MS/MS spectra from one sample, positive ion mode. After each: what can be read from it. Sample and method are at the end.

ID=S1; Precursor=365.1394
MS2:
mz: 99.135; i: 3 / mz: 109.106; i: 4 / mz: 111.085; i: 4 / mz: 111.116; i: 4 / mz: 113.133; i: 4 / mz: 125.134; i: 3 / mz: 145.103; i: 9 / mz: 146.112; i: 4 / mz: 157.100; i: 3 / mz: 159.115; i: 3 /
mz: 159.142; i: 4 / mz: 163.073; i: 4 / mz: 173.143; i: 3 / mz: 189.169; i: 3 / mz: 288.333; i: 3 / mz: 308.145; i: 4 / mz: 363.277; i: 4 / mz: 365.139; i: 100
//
Composition C20H22NaO5+; not identified further. Another ion of the same compound would help confirm this. RT 484 s.

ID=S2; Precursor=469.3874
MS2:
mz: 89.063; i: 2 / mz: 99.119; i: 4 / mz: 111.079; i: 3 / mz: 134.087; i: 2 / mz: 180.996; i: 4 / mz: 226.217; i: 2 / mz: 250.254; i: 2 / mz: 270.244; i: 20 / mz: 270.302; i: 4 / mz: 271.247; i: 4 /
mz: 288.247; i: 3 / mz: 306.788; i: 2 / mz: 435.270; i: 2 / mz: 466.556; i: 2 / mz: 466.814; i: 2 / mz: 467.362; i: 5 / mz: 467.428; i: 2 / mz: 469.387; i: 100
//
Best ion formula, uncertain: C26H54NaO5+. Another ion of the same compound would help confirm this. RT 519 s.

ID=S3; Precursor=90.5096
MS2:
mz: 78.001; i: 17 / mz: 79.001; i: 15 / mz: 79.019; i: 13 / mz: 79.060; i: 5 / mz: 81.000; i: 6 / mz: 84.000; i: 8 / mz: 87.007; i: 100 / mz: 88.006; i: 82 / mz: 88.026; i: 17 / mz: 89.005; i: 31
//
Not annotated. RT 598 s.

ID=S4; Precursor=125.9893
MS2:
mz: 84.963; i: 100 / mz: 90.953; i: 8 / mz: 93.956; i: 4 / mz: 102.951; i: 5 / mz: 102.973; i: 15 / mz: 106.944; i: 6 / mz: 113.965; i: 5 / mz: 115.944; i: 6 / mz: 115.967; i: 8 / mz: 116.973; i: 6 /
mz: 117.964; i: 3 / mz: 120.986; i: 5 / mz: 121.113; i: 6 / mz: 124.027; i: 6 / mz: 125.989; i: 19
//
Likely inorganic or metal-containing ion. Confidence 0.80. RT 600 s.

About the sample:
Species: Homo sapiens
Mass spectrometer: maXis
Preparation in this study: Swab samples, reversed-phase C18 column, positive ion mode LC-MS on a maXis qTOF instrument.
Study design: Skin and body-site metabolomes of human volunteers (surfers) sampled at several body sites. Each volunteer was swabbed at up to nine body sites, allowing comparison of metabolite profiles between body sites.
Material: skin swab, foot
Method: C18 column, positive mode, maXis
Project: Surferbiome Morocco
